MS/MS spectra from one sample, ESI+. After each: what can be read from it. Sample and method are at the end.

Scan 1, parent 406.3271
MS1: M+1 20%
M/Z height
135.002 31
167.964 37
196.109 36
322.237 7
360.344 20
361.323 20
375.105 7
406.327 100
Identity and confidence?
Ion formula probably C23H45NNaO3+. This ion alone may not settle the call. Retention 1252 s. CE 20.

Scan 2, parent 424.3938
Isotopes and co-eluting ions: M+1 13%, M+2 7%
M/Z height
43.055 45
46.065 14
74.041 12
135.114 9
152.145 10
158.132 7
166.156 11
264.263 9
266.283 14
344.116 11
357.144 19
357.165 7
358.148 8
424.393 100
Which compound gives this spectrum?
Low-mass fragments fit 46.065 C2H8N+, 43.055 C3H7+. Retention 1253 s. CE 20.

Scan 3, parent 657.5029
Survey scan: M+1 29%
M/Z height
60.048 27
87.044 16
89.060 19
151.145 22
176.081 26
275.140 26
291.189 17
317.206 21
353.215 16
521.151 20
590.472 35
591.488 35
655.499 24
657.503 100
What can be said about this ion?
Low-mass fragments fit 89.060 C4H9O2+, 87.044 C4H7O2+. Often a marker: 89.060 (polyethylene glycol unit); isomers are possible. Retention 1254 s. CE 20.

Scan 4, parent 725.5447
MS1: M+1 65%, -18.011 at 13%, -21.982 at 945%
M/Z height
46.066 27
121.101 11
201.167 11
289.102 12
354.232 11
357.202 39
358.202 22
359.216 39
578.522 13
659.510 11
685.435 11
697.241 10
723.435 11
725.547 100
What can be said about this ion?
Low-mass fragments fit 121.101 C9H13+. Retention 1253 s. CE 20.

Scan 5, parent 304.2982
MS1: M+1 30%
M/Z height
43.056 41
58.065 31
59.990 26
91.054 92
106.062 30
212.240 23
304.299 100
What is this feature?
Composition C21H38N+; not identified further. A better scan would help confirm this. Confidence 0.97. Retention 1254 s. CE 20.
Peaks: m/z 58.065 C3H8N+; m/z 91.054 C7H7+; m/z 304.299 C21H38N+ precursor

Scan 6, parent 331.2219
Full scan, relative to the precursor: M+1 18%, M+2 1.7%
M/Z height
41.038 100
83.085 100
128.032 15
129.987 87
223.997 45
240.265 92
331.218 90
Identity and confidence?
Low-mass fragments fit 83.085 C6H11+, 41.038 C3H5+. Retention 1251 s. CE 20.

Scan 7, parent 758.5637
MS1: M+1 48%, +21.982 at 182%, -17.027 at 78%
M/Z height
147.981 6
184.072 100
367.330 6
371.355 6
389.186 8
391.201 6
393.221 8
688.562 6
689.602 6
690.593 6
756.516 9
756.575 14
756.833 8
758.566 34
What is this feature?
Ion C42H81NO8P+, likely [M+H]+ of C42H80NO8P; structure open. Class: Glycerophospholipids. A better scan would help confirm this. Confidence 0.93. Retention 1255 s. CE 20.
Peaks: m/z 184.072 C5H15NO4P+; m/z 389.186 C22H30O4P+; m/z 391.201 C22H32O4P+; m/z 688.562 C39H79NO6P+ (C3H2O2 lost); m/z 758.566 C42H81NO8P+ precursor

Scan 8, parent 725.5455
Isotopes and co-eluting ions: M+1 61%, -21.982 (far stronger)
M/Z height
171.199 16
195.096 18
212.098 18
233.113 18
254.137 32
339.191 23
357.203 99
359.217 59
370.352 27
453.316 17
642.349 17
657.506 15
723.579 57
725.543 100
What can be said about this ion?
No annotation. Retention 1255 s. CE 20.

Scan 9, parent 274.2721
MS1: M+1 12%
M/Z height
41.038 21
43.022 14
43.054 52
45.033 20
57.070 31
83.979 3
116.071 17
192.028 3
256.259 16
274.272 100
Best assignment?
Composition C16H36NO2+; not identified further. A better scan would help confirm this. Confidence 0.94. Retention 1252 s. CE 20.
Peaks: m/z 41.038 C3H5+; m/z 43.054 C3H7+; m/z 45.033 C2H5O+; m/z 57.070 C4H9+; m/z 274.272 C16H36NO2+ precursor

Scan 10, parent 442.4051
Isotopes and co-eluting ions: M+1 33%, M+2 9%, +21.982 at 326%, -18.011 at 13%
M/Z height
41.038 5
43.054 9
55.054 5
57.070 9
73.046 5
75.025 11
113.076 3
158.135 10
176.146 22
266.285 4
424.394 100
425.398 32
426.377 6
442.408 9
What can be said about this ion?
Losses from the precursor: H2O to 424.394. Low-mass fragments fit 57.070 C4H9+, 55.054 C4H7+, 43.054 C3H7+, 41.038 C3H5+. Retention 1252 s. CE 20.

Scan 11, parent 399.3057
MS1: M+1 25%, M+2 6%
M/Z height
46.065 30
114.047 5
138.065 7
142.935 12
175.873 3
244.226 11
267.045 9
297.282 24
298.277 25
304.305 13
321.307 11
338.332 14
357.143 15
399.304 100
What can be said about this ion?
Low-mass fragments fit 138.065 C6H8N3O+, 46.065 C2H8N+. Retention 1252 s. CE 20.

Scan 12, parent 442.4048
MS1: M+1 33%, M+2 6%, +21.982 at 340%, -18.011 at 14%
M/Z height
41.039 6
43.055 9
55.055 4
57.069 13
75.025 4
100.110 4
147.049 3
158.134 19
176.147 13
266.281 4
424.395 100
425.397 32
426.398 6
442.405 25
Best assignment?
Losses from the precursor: H2O to 424.395. Low-mass fragments fit 57.069 C4H9+, 43.055 C3H7+, 41.039 C3H5+. Retention 1252 s. CE 20.

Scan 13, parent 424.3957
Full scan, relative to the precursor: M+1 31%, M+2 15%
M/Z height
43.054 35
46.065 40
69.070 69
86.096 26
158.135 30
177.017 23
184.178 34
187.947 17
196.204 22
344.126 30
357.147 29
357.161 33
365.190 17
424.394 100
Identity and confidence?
Low-mass fragments fit 86.096 C5H12N+, 69.070 C5H9+, 46.065 C2H8N+, 43.054 C3H7+. Often a marker: 86.096 (leucine or isoleucine immonium); isomers are possible. Retention 1254 s. CE 20.

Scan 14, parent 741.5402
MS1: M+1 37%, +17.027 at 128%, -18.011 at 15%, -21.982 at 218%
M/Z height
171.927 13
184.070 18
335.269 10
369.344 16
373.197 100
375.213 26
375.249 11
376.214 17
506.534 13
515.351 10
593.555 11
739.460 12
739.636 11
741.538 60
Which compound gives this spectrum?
Ion formula probably C42H78O8P+. This ion alone may not settle the call. Confidence 0.58. Retention 1255 s. CE 20.
Peaks: m/z 335.269 C18H40O3P+; m/z 373.197 C15H34O8P+; m/z 375.213 C15H36O8P+; m/z 376.214 C22H33O3P+•; m/z 741.538 C42H78O8P+ precursor

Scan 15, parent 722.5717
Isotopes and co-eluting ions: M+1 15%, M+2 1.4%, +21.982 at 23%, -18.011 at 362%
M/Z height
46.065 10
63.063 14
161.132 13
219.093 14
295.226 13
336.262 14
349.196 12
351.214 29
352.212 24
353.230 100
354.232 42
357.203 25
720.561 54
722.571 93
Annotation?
Low-mass fragments fit 161.132 C12H17+, 46.065 C2H8N+. Retention 1254 s. CE 20.

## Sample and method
Species: Homo sapiens
MS platform: Bruker TIMS tof MS
Material: urine
Extract: FASP residue (concentrate)
This injection: chromatography: Reversed phase; Bruker Intensity Solo 1.8 C18-2 (2.1 × 100 mm 1.8 μm 90 Å)
Project: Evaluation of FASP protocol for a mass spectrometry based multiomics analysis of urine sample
